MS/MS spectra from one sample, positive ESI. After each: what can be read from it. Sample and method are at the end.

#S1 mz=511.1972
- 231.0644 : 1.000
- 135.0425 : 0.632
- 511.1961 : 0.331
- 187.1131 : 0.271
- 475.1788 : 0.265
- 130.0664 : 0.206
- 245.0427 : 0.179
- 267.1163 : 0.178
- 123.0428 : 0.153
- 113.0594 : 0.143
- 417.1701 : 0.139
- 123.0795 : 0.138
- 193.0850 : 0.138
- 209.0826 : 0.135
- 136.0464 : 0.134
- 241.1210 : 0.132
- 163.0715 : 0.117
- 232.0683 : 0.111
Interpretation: Ion formula C28H31O9+; adduct and structure open. This scan alone may not settle the call. Eluted at 4.4 min.

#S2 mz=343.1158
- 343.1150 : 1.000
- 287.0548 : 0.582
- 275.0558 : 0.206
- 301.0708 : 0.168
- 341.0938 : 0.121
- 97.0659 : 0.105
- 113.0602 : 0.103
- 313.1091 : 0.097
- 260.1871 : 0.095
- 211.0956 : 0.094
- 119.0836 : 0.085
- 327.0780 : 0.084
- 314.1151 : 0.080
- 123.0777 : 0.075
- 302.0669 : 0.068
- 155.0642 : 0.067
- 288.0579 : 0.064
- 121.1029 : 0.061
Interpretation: Tentative composition C17H20NaO6+. Eluted at 4.0 min.

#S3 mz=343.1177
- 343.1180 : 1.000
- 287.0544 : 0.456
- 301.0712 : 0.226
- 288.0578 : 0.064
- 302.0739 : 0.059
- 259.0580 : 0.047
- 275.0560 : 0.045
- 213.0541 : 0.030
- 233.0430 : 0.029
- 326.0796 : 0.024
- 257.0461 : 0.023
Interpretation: Ion C19H19O6+, likely [M+H]+ of C19H18O6; structure open. This scan alone may not settle the call. Eluted at 4.7 min.
Annotated peaks: 343.1180 = C19H19O6+ precursor | 287.0544 = C15H11O6+ (C4H8 lost) | 233.0430 = C12H9O5+ (C7H10O lost) | 213.0541 = C13H9O3+ (C6H10O3 lost)
Chance of each structure for C19H18O6 [M+H]+: C=CC(C)(C)c1c(O)c2c3c(c(O)c(O)c(O)c3c1O)C(=O)C=C2C, p=0.06 | isocudraniaxanthone B, C=CC(C)(C)c1c(OC)cc(O)c2c(=O)c3ccc(O)c(O)c3oc12, p=0.04 | other, p=0.90

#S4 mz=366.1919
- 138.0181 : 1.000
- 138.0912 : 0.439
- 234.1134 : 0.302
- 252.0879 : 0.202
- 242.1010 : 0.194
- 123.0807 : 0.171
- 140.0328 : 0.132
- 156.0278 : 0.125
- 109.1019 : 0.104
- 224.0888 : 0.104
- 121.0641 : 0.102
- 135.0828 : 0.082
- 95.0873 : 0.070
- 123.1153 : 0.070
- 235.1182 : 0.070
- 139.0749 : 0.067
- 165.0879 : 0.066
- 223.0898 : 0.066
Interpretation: Ion C19H28NO6+, likely [M+H]+ of C19H27NO6; structure open. This scan alone may not settle the call. Eluted at 4.9 min.
Annotated peaks: 242.1010 = C11H16NO5+ (C8H12O lost) | 156.0278 = C6H6NO4+ | 139.0749 = C8H11O2+ | 138.0912 = C8H12NO+ | 138.0181 = C6H4NO3+ | 123.0807 = C8H11O+ | 121.0641 = C8H9O+
Chance of each structure for C19H27NO6 [M+H]+: Harzianic acid, CCCC=CC=CC(O)=C1C(=O)C(CC(O)(C(=O)O)C(C)C)N(C)C1=O, p=0.23 | CCCC=CC=CC(O)=C1C(=O)NC(CC(O)(C(=O)O)C(C)CC)C1=O (in silico), p=0.03 | other, p=0.74

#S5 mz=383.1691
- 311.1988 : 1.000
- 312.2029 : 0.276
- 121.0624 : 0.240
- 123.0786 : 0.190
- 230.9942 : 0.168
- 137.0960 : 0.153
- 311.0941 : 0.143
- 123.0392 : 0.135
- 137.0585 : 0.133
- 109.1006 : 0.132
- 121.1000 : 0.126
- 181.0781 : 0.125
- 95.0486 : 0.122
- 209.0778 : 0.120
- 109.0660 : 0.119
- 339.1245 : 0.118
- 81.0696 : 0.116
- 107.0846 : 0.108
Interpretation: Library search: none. No confident formula. Low-mass fragments fit 137.0960 C9H13O+, 109.1006 C8H13+, 107.0846 C8H11+, 95.0486 C6H7O+, 81.0696 C6H9+. Eluted at 4.9 min.

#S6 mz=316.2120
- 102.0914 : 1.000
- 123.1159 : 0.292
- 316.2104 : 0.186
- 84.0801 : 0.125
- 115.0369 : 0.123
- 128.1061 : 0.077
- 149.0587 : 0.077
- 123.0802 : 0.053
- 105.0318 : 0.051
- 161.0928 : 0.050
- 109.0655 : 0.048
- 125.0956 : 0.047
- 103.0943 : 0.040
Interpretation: Ion C16H30NO5+, likely [M+H]+ of C16H29NO5; structure open. Eluted at 2.2 min.
Annotated peaks: 316.2104 = C16H30NO5+ precursor | 149.0587 = C9H9O2+ (C7H21NO3 lost) | 128.1061 = C7H14NO+ (C9H16O4 lost) | 125.0956 = C8H13O+ (C8H17NO4 lost) | 123.1159 = C9H15+ (C7H15NO5 lost) | 123.0802 = C8H11O+ (C8H19NO4 lost) | 109.0655 = C7H9O+ | 102.0914 = C5H12NO+ | 84.0801 = C5H10N+
Chance of each structure for C16H29NO5 [M+H]+: COC(=O)CCC(=O)OCCN1C(C)(C)CC(O)CC1(C)C, p=0.11 | CC1(C)CC(OC(=O)CCCC(=O)O)CC(C)(C)N1CCO (in silico), p=0.03 | COC(=O)CCC(=O)OC1CC(C)(C)N(CCO)C(C)(C)C1 (in silico), p=0.03 | other, p=0.83

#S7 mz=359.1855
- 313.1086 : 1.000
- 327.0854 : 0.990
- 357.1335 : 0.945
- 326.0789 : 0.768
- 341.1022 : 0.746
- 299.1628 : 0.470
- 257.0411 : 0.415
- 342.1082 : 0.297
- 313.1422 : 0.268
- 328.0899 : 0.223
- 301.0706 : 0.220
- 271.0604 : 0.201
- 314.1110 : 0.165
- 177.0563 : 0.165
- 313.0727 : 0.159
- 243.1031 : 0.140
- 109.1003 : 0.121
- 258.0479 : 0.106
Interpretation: Tentative composition C21H27O5+. Much of the strong signal is not assigned to this ion. Eluted at 4.8 min.

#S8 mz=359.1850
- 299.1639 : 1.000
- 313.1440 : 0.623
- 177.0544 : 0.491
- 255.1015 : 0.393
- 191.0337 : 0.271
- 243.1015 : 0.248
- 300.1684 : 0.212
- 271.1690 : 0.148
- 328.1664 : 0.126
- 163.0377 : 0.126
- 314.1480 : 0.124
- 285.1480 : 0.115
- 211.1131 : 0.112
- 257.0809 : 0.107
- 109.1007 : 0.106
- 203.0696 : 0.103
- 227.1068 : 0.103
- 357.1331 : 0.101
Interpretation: Ion C21H27O5+, likely [M+H]+ of C21H26O5; structure open. Eluted at 5.2 min.
Annotated peaks: 328.1664 = C20H24O4+• | 313.1440 = C19H21O4+ (C2H6O lost) | 299.1639 = C19H23O3+ (C2H4O2 lost) | 285.1480 = C18H21O3+ (C3H6O2 lost) | 271.1690 = C18H23O2+ (C3H4O3 lost) | 257.0809 = C15H13O4+ (C6H14O lost) | 255.1015 = C16H15O3+ (C5H12O2 lost) | 243.1015 = C15H15O3+ (C6H12O2 lost) | 227.1068 = C15H15O2+ (C6H12O3 lost) | 203.0696 = C12H11O3+ (C9H16O2 lost) | 191.0337 = C10H7O4+ (C11H20O lost) | 177.0544 = C10H9O3+ (C11H18O2 lost) | 163.0377 = C9H7O3+ (C12H20O2 lost) | 109.1007 = C8H13+

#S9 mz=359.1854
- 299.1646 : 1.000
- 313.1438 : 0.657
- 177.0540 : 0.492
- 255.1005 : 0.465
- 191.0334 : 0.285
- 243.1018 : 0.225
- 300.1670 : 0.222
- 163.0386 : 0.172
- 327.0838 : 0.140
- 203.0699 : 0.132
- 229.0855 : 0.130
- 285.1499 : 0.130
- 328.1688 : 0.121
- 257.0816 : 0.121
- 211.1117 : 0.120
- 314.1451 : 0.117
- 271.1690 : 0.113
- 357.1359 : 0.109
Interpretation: Ion C21H27O5+, likely [M+H]+ of C21H26O5; structure open. Eluted at 5.3 min.
Annotated peaks: 313.1438 = C19H21O4+ (C2H6O lost) | 299.1646 = C19H23O3+ (C2H4O2 lost) | 271.1690 = C18H23O2+ (C3H4O3 lost) | 255.1005 = C16H15O3+ (C5H12O2 lost) | 243.1018 = C15H15O3+ (C6H12O2 lost) | 229.0855 = C14H13O3+ (C7H14O2 lost) | 211.1117 = C15H15O+ (C6H12O4 lost) | 203.0699 = C12H11O3+ (C9H16O2 lost) | 191.0334 = C10H7O4+ (C11H20O lost) | 177.0540 = C10H9O3+ (C11H18O2 lost) | 163.0386 = C9H7O3+ (C12H20O2 lost)

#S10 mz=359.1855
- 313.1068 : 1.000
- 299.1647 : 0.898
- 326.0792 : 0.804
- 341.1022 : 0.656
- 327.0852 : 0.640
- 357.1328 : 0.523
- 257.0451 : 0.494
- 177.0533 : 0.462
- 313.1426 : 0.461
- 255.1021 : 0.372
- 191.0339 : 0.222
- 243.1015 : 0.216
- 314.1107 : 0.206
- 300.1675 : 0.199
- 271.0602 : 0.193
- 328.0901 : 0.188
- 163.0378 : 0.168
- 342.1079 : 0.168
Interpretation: Tentative composition C21H27O5+. Much of the strong signal is not assigned to this ion. Eluted at 4.7 min.

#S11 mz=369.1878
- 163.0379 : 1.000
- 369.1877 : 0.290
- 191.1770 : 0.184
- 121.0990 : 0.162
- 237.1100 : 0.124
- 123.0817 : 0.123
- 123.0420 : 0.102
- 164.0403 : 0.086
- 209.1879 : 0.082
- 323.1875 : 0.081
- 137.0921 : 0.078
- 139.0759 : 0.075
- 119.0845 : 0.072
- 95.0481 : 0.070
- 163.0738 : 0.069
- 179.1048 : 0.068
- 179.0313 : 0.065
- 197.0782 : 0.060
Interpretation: [M+Na]+ of C17H30O7; a weak lead is 3-Hydroxytetradecane-1,3,4-tricarboxylate, CCCCCCCCCCC(C(=O)O)C(O)(CCC(=O)O)C(=O)O or something close to it. This scan alone may not settle the call. Eluted at 4.4 min.
Annotated peaks: 369.1877 = C17H30NaO7+ precursor | 237.1100 = C11H18NaO4+ (C6H12O3 lost) | 209.1879 = C12H26NaO+ (C5H4O6 lost) | 197.0782 = C8H14NaO4+ (C9H16O3 lost) | 179.0313 = C7H8NaO4+ (C10H22O3 lost) | 163.0379 = C9H7O3+ | 139.0759 = C8H11O2+ | 119.0845 = C9H11+ | 95.0481 = C6H7O+
Chance of each structure for C17H30O7 [M+Na]+: 3-Hydroxytetradecane-1,3,4-tricarboxylate, CCCCCCCCCCC(C(=O)O)C(O)(CCC(=O)O)C(=O)O, p=0.27 | 2-hydroxytetradecane-1,2,3-tricarboxylic acid, CCCCCCCCCCCC(C(=O)O)C(O)(CC(=O)O)C(=O)O, p=0.09 | other, p=0.64

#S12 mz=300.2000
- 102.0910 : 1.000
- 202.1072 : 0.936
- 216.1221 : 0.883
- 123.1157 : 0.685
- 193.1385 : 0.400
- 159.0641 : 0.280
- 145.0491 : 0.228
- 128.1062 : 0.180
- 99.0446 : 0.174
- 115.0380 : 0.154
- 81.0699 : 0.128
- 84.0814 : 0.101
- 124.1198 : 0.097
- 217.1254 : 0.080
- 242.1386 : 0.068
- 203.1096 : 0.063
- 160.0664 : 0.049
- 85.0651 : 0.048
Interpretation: Probably not a sample metabolite as such: magnesium adduct ion, MgC12H31NO4Na+. Eluted at 2.6 min.

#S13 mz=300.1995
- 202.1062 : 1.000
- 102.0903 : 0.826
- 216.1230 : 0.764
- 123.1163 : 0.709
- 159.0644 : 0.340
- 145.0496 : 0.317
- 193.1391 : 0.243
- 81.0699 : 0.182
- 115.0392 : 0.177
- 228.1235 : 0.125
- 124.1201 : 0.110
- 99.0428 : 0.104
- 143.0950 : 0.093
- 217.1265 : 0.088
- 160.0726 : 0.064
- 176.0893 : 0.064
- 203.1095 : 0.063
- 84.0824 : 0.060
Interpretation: Probably not a sample metabolite as such: magnesium adduct ion, MgC12H31NO4Na+. Eluted at 2.6 min.

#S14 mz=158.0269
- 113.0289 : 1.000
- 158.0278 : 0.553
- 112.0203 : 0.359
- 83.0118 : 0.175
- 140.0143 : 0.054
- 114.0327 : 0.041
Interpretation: Likely Cc1ncsc1CC(=O)O (C6H7NO2S, [M+H]+). Eluted at 0.6 min.
Annotated peaks: 158.0278 = C6H8NO2S+ precursor | 83.0118 = C4H3O2+ (C2H5NS lost)
Chance of each structure for C6H7NO2S [M+H]+: Cc1ncsc1CC(=O)O, p=0.74 | other, p=0.26

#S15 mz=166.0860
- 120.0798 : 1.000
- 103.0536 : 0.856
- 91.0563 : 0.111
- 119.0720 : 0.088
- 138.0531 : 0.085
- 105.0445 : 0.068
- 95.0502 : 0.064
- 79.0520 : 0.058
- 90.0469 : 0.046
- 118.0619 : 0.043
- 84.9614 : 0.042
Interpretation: Likely Phenylalanine, NC(Cc1ccccc1)C(=O)O (C9H11NO2, [M+H]+). Eluted at 0.5 min.
Annotated peaks: 120.0798 = C8H10N+ phenylalanine immonium | 103.0536 = C8H7+ (CH5NO2 lost)
Chance of each structure for C9H11NO2 [M+H]+: Phenylalanine, NC(Cc1ccccc1)C(=O)O, p=0.83 | other, p=0.17

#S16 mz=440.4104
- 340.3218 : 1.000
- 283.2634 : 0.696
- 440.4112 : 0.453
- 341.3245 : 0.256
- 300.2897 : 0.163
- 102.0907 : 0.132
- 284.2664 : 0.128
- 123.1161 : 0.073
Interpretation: Ion C27H54NO3+, likely [M+H]+ of C27H53NO3; structure open. Eluted at 5.2 min.

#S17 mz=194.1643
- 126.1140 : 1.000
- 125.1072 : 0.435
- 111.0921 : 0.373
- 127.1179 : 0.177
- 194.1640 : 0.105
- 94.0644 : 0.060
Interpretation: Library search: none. No confident formula. Low-mass fragments fit 125.1072 C7H13N2+, 94.0644 C6H8N+. Eluted at 1.3 min.

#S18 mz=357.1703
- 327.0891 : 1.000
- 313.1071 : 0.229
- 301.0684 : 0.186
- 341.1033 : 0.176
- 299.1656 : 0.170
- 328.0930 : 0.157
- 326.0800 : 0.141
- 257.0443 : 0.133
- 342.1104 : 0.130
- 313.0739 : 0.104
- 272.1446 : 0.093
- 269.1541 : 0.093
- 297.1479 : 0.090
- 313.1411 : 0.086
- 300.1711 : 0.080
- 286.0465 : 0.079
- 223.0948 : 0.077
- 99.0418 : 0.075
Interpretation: Tentative composition C21H25O5+. Much of the strong signal is not assigned to this ion. Eluted at 5.2 min.

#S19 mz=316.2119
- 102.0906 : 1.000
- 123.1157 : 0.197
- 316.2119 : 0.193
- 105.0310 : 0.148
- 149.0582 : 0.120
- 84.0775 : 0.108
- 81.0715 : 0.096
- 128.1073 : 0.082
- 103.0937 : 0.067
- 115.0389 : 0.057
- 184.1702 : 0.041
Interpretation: Tentative composition C16H30NO5+. This scan alone may not settle the call. Eluted at 2.2 min.
Annotated peaks: 316.2119 = C16H30NO5+ precursor | 123.1157 = C9H15+ (C7H15NO5 lost) | 115.0389 = C5H7O3+

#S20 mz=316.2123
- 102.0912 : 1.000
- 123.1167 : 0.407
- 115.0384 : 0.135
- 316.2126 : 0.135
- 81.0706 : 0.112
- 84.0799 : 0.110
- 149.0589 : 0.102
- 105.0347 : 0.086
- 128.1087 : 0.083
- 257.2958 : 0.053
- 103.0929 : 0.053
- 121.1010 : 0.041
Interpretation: Ion C16H30NO5+, likely [M+H]+ of C16H29NO5; structure open. Likely class: Fatty Acyls. Eluted at 2.1 min.
Annotated peaks: 316.2126 = C16H30NO5+ precursor | 149.0589 = C9H9O2+ (C7H21NO3 lost) | 123.1167 = C9H15+ (C7H15NO5 lost) | 121.1010 = C9H13+ (C7H17NO5 lost) | 115.0384 = C5H7O3+ | 102.0912 = C5H12NO+ | 84.0799 = C5H10N+ | 81.0706 = C6H9+
Chance of each structure for C16H29NO5 [M+H]+: COC(=O)CCC(=O)OCCN1C(C)(C)CC(O)CC1(C)C, p=0.11 | CC1(C)CC(OC(=O)CCCC(=O)O)CC(C)(C)N1CCO (in silico), p=0.03 | COC(=O)CCC(=O)OC1CC(C)(C)N(CCO)C(C)(C)C1 (in silico), p=0.03 | other, p=0.83

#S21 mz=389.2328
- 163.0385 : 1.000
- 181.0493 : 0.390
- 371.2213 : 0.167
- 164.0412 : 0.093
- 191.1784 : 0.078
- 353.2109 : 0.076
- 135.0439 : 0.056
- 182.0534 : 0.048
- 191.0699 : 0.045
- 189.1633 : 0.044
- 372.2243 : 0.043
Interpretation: [M+H]+ of C23H32O5; a weak lead is Mer-NF5003E, CC1CCC2C(C)(C)C(O)CCC2(C)C12Cc1c(O)cc(CO)c(C=O)c1O2 or something close to it. Eluted at 4.4 min.
Annotated peaks: 371.2213 = C23H31O4+ (H2O lost) | 353.2109 = C23H29O3+ (2 H2O lost) | 191.1784 = C14H23+ (C9H10O5 lost) | 191.0699 = C11H11O3+ (C12H22O2 lost) | 189.1633 = C14H21+ | 181.0493 = C9H9O4+ | 163.0385 = C9H7O3+ | 135.0439 = C8H7O2+
Chance of each structure for C23H32O5 [M+H]+: Mer-NF5003E, CC1CCC2C(C)(C)C(O)CCC2(C)C12Cc1c(O)cc(CO)c(C=O)c1O2, p=0.36 | Myrothecisin D, CC1CCC2C(=CCC(O)C2(C)C)C1(C)Cc1c(O)cc(CO)c(C=O)c1O, p=0.19 | CC1CCC2C(C)(C)C(O)CCC2(C)C12Cc1c(cc(CO)c(C=O)c1O)O2, p=0.13 | other, p=0.32

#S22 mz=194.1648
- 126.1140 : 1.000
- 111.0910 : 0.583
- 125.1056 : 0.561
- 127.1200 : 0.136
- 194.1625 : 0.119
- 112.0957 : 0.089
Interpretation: Tentative composition C11H20N3+. This spectrum alone may not be enough to confirm it. Eluted at 1.4 min.
Annotated peaks: 194.1625 = C11H20N3+ precursor | 111.0910 = C6H11N2+ (C5H9N lost)

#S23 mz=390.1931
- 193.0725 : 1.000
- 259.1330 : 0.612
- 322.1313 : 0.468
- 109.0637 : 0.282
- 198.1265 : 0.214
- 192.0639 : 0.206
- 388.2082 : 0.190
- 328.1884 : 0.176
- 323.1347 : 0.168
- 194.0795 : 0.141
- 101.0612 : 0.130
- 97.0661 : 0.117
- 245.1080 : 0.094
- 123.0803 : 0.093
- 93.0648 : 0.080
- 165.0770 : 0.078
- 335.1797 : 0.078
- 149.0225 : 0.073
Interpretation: Tentative composition C22H24N5O2+. Eluted at 3.6 min.

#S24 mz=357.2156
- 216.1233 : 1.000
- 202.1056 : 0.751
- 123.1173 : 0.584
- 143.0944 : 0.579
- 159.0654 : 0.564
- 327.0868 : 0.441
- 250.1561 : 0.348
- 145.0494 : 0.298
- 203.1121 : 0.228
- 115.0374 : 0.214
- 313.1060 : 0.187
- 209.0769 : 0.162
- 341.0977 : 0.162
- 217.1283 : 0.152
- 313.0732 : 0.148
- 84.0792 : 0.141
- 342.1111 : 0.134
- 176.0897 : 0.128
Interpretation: Probably not a sample metabolite as such: magnesium adduct ion, MgC17H34N2O2Cl+. Eluted at 3.0 min.

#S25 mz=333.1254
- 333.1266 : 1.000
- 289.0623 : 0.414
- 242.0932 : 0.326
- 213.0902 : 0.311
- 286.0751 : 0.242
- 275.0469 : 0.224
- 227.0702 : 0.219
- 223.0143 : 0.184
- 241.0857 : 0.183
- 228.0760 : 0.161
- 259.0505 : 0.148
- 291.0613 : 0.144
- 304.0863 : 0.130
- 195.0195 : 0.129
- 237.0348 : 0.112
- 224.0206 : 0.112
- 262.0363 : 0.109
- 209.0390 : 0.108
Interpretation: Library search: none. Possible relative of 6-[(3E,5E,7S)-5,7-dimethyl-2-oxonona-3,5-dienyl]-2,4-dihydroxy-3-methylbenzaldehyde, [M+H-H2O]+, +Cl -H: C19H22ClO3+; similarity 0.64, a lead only. Ranked ion formulas (unconfirmed): C18H22O4P+, score 0.72; C19H22ClO3+, score 0.26. If right, neutral C18H21O4P, [M+H]+. Assuming C18H22O4P+: main product ions: 289.0623 C15H14O4P+, 275.0469 C14H12O4P+, 259.0505 C14H12O3P+, 223.0143 C10H8O4P+, 195.0195 C9H8O3P+. Eluted at 5.1 min.

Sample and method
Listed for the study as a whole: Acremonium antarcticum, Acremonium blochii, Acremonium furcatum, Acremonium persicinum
Instrument: impact HD
Preparation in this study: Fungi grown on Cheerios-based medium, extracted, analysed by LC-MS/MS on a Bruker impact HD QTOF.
Method: LC-MS/MS, Bruker impact HD
Medium: Cheerios-based medium
Data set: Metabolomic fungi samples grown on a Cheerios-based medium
